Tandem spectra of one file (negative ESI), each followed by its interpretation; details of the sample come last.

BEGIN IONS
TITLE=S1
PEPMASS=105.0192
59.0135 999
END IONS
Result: Ion formula C3H5O4-; adduct and structure open. A better scan would help confirm this. Elutes at 17.0 min. Collision energy 35.
Peak assignments: 59.0135 = C2H3O2- loss of CH2O2

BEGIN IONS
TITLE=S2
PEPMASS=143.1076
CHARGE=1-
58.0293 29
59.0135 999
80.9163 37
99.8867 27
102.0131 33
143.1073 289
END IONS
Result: Likely formula C8H16O2 ([M-H]-, ion C8H15O2-). Elutes at 17.1 min. Collision energy 35.
Peak assignments: 59.0135 = C2H3O2- loss of C6H12; 143.1073 = precursor
Ranked candidates for C8H16O2 [M-H]-: Hexyl acetate, CCCCCCOC(C)=O 25%; not listed 75%

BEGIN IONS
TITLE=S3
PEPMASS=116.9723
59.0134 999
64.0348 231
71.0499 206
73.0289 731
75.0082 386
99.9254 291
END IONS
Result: Unassigned. The spectrum may be mixed. Elutes at 17.1 min. Collision energy 35.

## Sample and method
Sample origin: Vibrio cholerae
Instrument: Thermo Fusion Orbitrap
Study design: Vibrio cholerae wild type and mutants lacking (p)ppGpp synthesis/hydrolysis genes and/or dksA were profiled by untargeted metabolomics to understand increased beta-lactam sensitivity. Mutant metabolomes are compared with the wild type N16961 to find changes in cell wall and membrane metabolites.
Sample: genotype: wild type; method: hilic neg; strain: N16961 background; material: bacterial cells; sample source: Bacterial origin
Data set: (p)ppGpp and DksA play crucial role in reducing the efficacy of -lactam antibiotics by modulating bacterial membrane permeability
